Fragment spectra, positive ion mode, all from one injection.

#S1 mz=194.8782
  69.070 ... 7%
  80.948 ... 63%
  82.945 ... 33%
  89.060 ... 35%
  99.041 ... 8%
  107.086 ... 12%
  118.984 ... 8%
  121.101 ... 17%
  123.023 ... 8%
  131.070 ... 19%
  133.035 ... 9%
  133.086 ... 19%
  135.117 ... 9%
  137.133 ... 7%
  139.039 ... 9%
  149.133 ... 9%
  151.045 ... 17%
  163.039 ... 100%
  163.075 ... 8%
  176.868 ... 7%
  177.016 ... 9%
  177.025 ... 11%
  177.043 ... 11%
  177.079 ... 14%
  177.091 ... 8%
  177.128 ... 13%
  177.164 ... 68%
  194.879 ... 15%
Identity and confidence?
Unassigned. Retention time: 4.1 min.

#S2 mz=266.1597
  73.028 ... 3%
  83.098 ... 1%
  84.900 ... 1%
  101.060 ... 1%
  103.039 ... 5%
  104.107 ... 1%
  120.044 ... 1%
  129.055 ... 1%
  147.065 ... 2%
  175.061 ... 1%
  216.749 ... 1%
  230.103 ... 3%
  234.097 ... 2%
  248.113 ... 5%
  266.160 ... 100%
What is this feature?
Mass differences fit C6H10O5 to 104.107. Low-mass fragments fit 147.065 C6H11O4+, 104.107 C5H14NO+, 103.039 C4H7O3+, 101.060 C5H9O2+, 73.028 C3H5O2+. Commonly read as 104.107 (choline), though other structures fit. Retention time: 4.8 min.

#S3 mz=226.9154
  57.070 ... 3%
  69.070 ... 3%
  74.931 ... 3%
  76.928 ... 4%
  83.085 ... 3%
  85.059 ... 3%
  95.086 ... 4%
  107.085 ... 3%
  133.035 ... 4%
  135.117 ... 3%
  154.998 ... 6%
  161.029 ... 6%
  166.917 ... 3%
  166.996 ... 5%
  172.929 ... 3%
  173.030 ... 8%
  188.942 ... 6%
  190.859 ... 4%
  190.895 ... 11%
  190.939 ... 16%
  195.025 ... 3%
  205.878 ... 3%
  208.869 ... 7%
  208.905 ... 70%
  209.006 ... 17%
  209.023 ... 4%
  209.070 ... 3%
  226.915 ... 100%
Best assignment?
Mass differences fit H2O to 208.905, HCl to 190.939, 2 H2O to 190.895. Retention time: 6.0 min.

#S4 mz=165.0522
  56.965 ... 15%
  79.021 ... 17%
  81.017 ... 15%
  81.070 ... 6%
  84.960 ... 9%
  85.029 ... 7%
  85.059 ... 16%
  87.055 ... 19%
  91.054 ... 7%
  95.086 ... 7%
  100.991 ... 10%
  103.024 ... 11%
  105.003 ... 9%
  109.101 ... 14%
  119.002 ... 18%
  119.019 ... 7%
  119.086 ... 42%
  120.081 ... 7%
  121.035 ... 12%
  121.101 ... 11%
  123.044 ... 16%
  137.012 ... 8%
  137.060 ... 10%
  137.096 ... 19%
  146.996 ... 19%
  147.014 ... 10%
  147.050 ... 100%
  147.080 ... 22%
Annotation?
Low-mass fragments fit 123.044 C7H7O2+, 85.029 C4H5O2+, 81.070 C6H9+. Retention time: 6.1 min.

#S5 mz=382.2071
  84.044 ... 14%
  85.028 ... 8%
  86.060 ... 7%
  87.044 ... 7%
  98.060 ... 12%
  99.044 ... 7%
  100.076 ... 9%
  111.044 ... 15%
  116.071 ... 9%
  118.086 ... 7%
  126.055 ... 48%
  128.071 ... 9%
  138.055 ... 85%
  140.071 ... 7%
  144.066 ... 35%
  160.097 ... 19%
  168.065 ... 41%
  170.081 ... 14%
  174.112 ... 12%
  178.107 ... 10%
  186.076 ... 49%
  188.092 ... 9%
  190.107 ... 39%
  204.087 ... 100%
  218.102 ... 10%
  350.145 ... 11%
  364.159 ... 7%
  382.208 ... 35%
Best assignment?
Ion C16H32NO9+, likely [M+H]+ of C16H31NO9; structure open. Confidence 0.86. Retention time: 6.7 min.
Annotated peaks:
- 382.208 = C16H32NO9+ (precursor)
- 218.102 = C9H16NO5+ (loss of C7H16O4)
- 204.087 = C8H14NO5+ (loss of C8H18O4)
- 190.107 = C8H16NO4+ (loss of C8H16O5)
- 188.092 = C8H14NO4+ (loss of C8H18O5)
- 186.076 = C8H12NO4+ (loss of C8H20O5)
- 178.107 = C7H16NO4+
- 174.112 = C8H16NO3+
- 170.081 = C8H12NO3+
- 168.065 = C8H10NO3+
- 160.097 = C7H14NO3+
- 144.066 = C6H10NO3+
- 140.071 = C7H10NO2+
- 138.055 = C7H8NO2+
- 128.071 = C6H10NO2+
- 126.055 = C6H8NO2+
- 118.086 = C5H12NO2+
- 116.071 = C5H10NO2+
- 111.044 = C6H7O2+
- 100.076 = C5H10NO+
- 99.044 = C5H7O2+
- 98.060 = C5H8NO+
- 87.044 = C4H7O2+
- 86.060 = C4H8NO+
- 85.028 = C4H5O2+
- 84.044 = C4H6NO+

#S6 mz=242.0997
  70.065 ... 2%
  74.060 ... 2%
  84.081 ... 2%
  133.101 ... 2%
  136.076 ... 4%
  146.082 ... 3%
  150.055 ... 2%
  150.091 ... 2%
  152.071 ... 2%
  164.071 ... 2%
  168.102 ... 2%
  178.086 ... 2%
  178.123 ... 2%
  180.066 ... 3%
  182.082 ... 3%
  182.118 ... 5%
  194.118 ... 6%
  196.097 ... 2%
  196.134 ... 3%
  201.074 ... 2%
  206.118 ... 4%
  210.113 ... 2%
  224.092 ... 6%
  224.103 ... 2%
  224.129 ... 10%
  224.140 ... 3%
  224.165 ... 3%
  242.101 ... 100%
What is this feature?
Ion formula C9H17NNaO5+; adduct and structure open. Another ion of the same compound would help confirm this. Retention time: 6.7 min.

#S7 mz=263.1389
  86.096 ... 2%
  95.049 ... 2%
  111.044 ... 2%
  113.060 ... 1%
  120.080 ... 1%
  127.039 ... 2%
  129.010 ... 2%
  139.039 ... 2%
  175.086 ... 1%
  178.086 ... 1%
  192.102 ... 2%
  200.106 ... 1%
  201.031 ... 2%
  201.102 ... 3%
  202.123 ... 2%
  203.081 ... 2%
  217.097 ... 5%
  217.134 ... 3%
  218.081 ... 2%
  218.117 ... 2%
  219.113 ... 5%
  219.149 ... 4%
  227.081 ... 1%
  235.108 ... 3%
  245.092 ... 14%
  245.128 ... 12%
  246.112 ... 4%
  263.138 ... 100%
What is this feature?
Ion formula probably C14H19N2O3+. Confidence 0.82. Retention time: 7.0 min.
Annotated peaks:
- 263.138 = C14H19N2O3+ (precursor)
- 246.112 = C14H16NO3+ (loss of NH3)
- 245.128 = C14H17N2O2+ (loss of H2O)
- 235.108 = C12H15N2O3+ (loss of C2H4)
- 219.149 = C13H19N2O+ (loss of CO2)
- 219.113 = C12H15N2O2+ (loss of C2H4O)
- 218.117 = C13H16NO2+ (loss of CH3NO)
- 218.081 = C12H12NO3+ (loss of C2H7N)
- 217.134 = C13H17N2O+ (loss of CH2O2)
- 217.097 = C12H13N2O2+ (loss of C2H6O)
- 203.081 = C11H11N2O2+ (loss of C3H8O)
- 202.123 = C13H16NO+ (loss of CH3NO2)
- 201.102 = C12H13N2O+ (loss of C2H6O2)
- 200.106 = C13H14NO+ (loss of CH5NO2)
- 192.102 = C11H14NO2+ (loss of C3H5NO)
- 178.086 = C10H12NO2+ (loss of C4H7NO)
- 175.086 = C10H11N2O+ (loss of C4H8O2)
- 139.039 = C7H7O3+ (loss of C7H12N2)
- 127.039 = C6H7O3+ (loss of C8H12N2)
- 120.080 = C8H10N+ (loss of C6H9NO3)
- 113.060 = C6H9O2+ (loss of C8H10N2O)
- 111.044 = C6H7O2+ (loss of C8H12N2O)
- 95.049 = C6H7O+ (loss of C8H12N2O2)
- 86.096 = C5H12N+ (loss of C9H7NO3)

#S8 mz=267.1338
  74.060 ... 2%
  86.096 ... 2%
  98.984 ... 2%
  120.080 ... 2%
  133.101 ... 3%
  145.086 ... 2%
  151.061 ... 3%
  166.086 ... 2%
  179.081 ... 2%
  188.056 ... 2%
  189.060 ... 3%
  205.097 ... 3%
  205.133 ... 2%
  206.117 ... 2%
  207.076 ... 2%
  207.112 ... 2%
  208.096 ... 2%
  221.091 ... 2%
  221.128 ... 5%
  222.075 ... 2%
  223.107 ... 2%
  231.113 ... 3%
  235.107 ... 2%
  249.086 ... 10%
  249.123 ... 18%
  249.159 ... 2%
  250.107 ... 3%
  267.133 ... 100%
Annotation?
Ion C13H19N2O4+, likely [M+H]+ of C13H18N2O4; structure open. Confidence 0.77. Retention time: 7.0 min.
Annotated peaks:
- 267.133 = C13H19N2O4+ (precursor)
- 250.107 = C13H16NO4+ (loss of NH3)
- 249.123 = C13H17N2O3+ (loss of H2O)
- 235.107 = C12H15N2O3+ (loss of CH4O)
- 231.113 = C13H15N2O2+ (loss of 2 H2O)
- 223.107 = C11H15N2O3+ (loss of C2H4O)
- 222.075 = C11H12NO4+ (loss of C2H7N)
- 221.128 = C12H17N2O2+ (loss of CH2O2)
- 208.096 = C11H14NO3+ (loss of C2H5NO)
- 207.112 = C11H15N2O2+ (loss of C2H4O2)
- 207.076 = C10H11N2O3+ (loss of C3H8O)
- 206.117 = C12H16NO2+ (loss of CH3NO2)
- 205.133 = C12H17N2O+ (loss of CH2O3)
- 205.097 = C11H13N2O2+ (loss of C2H6O2)
- 179.081 = C9H11N2O2+ (loss of C4H8O2)
- 166.086 = C9H12NO2+ (loss of C4H7NO2)
- 145.086 = C7H13O3+ (loss of C6H6N2O)
- 133.101 = C10H13+ (loss of C3H6N2O4)
- 120.080 = C8H10N+ (loss of C5H9NO4)
- 86.096 = C5H12N+ (loss of C8H7NO4)
- 74.060 = C3H8NO+ (loss of C10H11NO3)
Structure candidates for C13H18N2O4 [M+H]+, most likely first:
- COc1cc(OC)nc(C2CCCCC2C(=O)O)n1, p=29%
- something else, p=71%

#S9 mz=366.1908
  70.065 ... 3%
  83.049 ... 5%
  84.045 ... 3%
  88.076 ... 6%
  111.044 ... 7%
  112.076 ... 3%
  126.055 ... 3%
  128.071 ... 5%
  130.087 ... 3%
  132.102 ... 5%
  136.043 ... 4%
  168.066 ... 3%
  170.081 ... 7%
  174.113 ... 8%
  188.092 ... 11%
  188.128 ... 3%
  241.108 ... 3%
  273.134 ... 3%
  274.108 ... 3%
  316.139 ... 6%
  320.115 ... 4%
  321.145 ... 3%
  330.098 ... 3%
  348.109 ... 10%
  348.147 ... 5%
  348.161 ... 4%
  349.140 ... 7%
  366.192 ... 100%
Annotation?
Low-mass fragments fit 174.113 C8H16NO3+, 170.081 C8H12NO3+, 168.066 C8H10NO3+, 132.102 C6H14NO2+, 130.087 C6H12NO2+, 128.071 C6H10NO2+, 126.055 C6H8NO2+, 112.076 C6H10NO+, 111.044 C6H7O2+, 88.076 C4H10NO+, 84.045 C4H6NO+, 83.049 C5H7O+, 70.065 C4H8N+. Commonly read as 84.045 (glutamate or glutamine fragment), 70.065 (proline immonium), though other structures fit. Retention time: 7.4 min.

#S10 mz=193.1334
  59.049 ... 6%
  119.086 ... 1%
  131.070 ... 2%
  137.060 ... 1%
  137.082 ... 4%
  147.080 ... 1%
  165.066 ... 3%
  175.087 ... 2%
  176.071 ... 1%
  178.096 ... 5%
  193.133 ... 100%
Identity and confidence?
Low-mass fragments fit 137.082 C6H9N4+, 119.086 C9H11+, 59.049 C3H7O+. Retention time: 7.6 min.

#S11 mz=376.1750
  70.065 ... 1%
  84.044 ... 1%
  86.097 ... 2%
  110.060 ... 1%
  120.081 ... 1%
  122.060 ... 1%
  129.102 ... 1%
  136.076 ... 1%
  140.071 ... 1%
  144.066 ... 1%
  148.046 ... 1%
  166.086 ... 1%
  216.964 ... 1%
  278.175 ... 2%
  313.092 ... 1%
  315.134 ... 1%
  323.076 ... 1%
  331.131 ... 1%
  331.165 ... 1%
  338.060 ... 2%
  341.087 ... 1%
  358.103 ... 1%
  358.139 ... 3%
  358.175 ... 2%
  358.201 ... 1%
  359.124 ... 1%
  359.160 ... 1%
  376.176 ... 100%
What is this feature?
Low-mass fragments fit 166.086 C9H12NO2+, 144.066 C6H10NO3+, 140.071 C7H10NO2+, 136.076 C8H10NO+, 129.102 C6H13N2O+, 122.060 C7H8NO+, 120.081 C8H10N+, 110.060 C6H8NO+, 86.097 C5H12N+, 84.044 C4H6NO+, 70.065 C4H8N+. Commonly read as 136.076 (tyrosine immonium), 120.081 (phenylalanine immonium), 86.097 (leucine or isoleucine immonium), though other structures fit. Retention time: 7.7 min.

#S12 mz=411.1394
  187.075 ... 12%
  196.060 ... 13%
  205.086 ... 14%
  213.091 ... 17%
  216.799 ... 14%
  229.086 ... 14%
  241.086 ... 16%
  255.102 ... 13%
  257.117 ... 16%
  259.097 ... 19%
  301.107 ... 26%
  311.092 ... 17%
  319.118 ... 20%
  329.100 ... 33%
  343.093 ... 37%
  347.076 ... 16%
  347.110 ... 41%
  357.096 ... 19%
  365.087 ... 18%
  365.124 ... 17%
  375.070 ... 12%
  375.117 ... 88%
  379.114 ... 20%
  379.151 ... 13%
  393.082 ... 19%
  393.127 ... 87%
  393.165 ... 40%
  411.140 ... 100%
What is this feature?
Mass differences fit CH4O to 379.114. Retention time: 7.8 min.

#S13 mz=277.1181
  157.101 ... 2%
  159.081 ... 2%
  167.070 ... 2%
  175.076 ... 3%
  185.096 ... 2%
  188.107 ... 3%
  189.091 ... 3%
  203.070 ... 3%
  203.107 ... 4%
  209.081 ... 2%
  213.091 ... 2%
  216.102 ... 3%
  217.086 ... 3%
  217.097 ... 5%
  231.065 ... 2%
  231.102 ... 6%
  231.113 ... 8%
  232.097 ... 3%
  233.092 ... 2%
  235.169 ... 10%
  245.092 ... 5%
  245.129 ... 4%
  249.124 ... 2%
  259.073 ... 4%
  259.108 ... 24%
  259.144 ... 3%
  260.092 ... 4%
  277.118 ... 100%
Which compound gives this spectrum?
Ion formula probably C14H17N2O4+. Confidence 0.90. Retention time: 8.1 min.
Annotated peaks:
- 277.118 = C14H17N2O4+ (precursor)
- 260.092 = C14H14NO4+ (loss of NH3)
- 259.108 = C14H15N2O3+ (loss of H2O)
- 249.124 = C13H17N2O3+ (loss of CO)
- 245.092 = C13H13N2O3+ (loss of CH4O)
- 233.092 = C12H13N2O3+ (loss of C2H4O)
- 232.097 = C13H14NO3+ (loss of CH3NO)
- 231.113 = C13H15N2O2+ (loss of CH2O2)
- 231.065 = C13H11O4+ (loss of CH6N2)
- 217.097 = C12H13N2O2+ (loss of C2H4O2)
- 217.086 = C13H13O3+ (loss of CH4N2O)
- 216.102 = C13H14NO2+ (loss of CH3NO2)
- 209.081 = C11H13O4+ (loss of C3H4N2)
- 203.107 = C13H15O2+ (loss of CH2N2O2)
- 203.070 = C12H11O3+ (loss of C2H6N2O)
- 189.091 = C12H13O2+ (loss of C2H4N2O2)
- 188.107 = C12H14NO+ (loss of C2H3NO3)
- 185.096 = C13H13O+ (loss of CH4N2O3)
- 175.076 = C11H11O2+ (loss of C3H6N2O2)
- 167.070 = C9H11O3+ (loss of C5H6N2O)
- 159.081 = C11H11O+ (loss of C3H6N2O3)
- 157.101 = C12H13+ (loss of C2H4N2O4)

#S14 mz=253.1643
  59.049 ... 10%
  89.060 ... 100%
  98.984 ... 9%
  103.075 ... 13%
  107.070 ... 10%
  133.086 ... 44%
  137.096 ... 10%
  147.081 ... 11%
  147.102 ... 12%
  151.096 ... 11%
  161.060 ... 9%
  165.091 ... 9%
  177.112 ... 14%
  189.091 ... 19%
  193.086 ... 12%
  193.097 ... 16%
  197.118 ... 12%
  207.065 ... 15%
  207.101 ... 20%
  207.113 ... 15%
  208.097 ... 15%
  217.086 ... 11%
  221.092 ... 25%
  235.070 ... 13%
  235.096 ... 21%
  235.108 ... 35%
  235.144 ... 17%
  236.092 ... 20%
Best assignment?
Ion C11H25O6+, likely [M+H]+ of C11H24O6; structure open. Retention time: 8.1 min.

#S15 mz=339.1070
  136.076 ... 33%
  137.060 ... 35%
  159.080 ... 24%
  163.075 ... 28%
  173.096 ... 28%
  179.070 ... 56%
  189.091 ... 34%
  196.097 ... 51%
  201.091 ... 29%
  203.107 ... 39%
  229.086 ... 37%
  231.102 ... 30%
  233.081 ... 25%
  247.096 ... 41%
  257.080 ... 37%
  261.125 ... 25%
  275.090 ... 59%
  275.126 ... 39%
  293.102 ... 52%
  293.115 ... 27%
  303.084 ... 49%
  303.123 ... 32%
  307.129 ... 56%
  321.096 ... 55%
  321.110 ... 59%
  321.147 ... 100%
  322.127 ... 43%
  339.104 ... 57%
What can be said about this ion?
Ion formula probably C16H19O8+. Retention time: 8.2 min.

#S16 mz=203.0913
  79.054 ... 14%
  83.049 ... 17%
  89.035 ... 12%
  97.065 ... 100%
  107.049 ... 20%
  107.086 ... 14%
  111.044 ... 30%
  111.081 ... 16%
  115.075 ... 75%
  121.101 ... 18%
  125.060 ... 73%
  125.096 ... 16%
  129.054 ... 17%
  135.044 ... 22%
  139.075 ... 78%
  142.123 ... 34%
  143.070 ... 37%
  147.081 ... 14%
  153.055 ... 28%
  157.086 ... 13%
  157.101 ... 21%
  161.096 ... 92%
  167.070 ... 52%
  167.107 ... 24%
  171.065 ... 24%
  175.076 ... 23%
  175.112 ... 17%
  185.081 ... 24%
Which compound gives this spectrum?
Mass differences fit H2O to 185.081, 2 H2O to 167.070, C2H4O2 to 143.070, CH2O2 + H2O to 139.075. Low-mass fragments fit 171.065 C8H11O4+, 157.086 C8H13O3+, 143.070 C7H11O3+, 139.075 C8H11O2+, 129.054 C6H9O3+, 125.096 C8H13O+, 125.060 C7H9O2+, 115.075 C6H11O2+, 111.081 C7H11O+, 111.044 C6H7O2+, 97.065 C6H9O+, 83.049 C5H7O+, 79.054 C6H7+. Retention time: 8.8 min.

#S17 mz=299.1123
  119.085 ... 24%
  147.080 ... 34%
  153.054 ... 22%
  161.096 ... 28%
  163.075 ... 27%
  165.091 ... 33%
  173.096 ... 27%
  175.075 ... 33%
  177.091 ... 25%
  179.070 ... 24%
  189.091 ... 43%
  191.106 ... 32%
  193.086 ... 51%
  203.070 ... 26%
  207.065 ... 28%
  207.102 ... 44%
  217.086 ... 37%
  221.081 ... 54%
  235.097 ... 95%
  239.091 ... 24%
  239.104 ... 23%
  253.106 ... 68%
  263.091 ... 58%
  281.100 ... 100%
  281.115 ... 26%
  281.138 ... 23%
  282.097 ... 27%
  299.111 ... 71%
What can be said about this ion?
Ion C14H19O7+, likely [M+H]+ of C14H18O7; structure open. Confidence 0.93. Retention time: 9.1 min.
Annotated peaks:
- 299.111 = C14H19O7+ (precursor)
- 263.091 = C14H15O5+ (loss of 2 H2O)
- 253.106 = C13H17O5+ (loss of CH2O2)
- 239.091 = C12H15O5+ (loss of C2H4O2)
- 235.097 = C13H15O4+ (loss of CH2O2 + H2O)
- 221.081 = C12H13O4+ (loss of C2H6O3)
- 217.086 = C13H13O3+ (loss of CH6O4)
- 207.102 = C12H15O3+ (loss of C2H4O4)
- 207.065 = C11H11O4+ (loss of C3H8O3)
- 203.070 = C12H11O3+ (loss of C2H8O4)
- 193.086 = C11H13O3+ (loss of C3H6O4)
- 191.106 = C12H15O2+ (loss of C2H4O5)
- 189.091 = C12H13O2+ (loss of C2H6O5)
- 179.070 = C10H11O3+ (loss of C4H8O4)
- 177.091 = C11H13O2+ (loss of C3H6O5)
- 175.075 = C11H11O2+ (loss of C3H8O5)
- 173.096 = C12H13O+ (loss of C2H6O6)
- 165.091 = C10H13O2+ (loss of C4H6O5)
- 163.075 = C10H11O2+ (loss of C4H8O5)
- 161.096 = C11H13O+ (loss of C3H6O6)
- 153.054 = C8H9O3+ (loss of C6H10O4)
- 147.080 = C10H11O+ (loss of C4H8O6)
- 119.085 = C9H11+ (loss of C5H8O7)

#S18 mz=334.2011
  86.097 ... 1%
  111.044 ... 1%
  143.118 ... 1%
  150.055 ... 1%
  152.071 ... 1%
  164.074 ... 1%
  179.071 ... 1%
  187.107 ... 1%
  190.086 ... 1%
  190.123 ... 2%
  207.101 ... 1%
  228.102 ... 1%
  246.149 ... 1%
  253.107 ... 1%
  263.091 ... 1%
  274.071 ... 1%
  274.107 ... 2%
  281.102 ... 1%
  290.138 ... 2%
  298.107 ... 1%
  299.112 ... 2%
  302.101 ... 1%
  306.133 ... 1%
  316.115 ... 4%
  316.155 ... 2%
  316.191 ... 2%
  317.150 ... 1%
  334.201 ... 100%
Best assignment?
Ion formula probably C19H28NO4+. Retention time: 9.2 min.

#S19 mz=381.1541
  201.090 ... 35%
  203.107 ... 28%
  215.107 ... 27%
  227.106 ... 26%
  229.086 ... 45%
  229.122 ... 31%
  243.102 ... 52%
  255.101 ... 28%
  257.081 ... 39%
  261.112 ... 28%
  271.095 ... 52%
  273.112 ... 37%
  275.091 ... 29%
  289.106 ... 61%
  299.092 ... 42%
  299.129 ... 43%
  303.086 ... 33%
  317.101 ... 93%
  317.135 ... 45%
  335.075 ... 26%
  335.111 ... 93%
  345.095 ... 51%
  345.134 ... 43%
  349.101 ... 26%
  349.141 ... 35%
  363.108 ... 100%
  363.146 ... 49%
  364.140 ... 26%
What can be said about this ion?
Ion C19H25O8+, likely [M+H]+ of C19H24O8; structure open. Confidence 0.95. Retention time: 9.4 min.
Annotated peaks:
- 345.134 = C19H21O6+ (loss of 2 H2O)
- 303.086 = C16H15O6+ (loss of C3H10O2)
- 299.129 = C18H19O4+ (loss of CH6O4)
- 299.092 = C17H15O5+ (loss of C2H10O3)
- 275.091 = C15H15O5+ (loss of C4H10O3)
- 273.112 = C16H17O4+ (loss of C3H8O4)
- 261.112 = C15H17O4+ (loss of C4H8O4)
- 255.101 = C16H15O3+ (loss of C3H10O5)
- 243.102 = C15H15O3+ (loss of C4H10O5)
- 229.122 = C15H17O2+ (loss of C4H8O6)
- 229.086 = C14H13O3+ (loss of C5H12O5)
- 227.106 = C15H15O2+ (loss of C4H10O6)
- 215.107 = C14H15O2+ (loss of C5H10O6)
- 203.107 = C13H15O2+ (loss of C6H10O6)
- 201.090 = C13H13O2+ (loss of C6H12O6)

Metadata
Source given for the study: environmental samples
Material: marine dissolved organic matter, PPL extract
Extract: PPL solid-phase extraction
Method: laboratory 24
Dataset: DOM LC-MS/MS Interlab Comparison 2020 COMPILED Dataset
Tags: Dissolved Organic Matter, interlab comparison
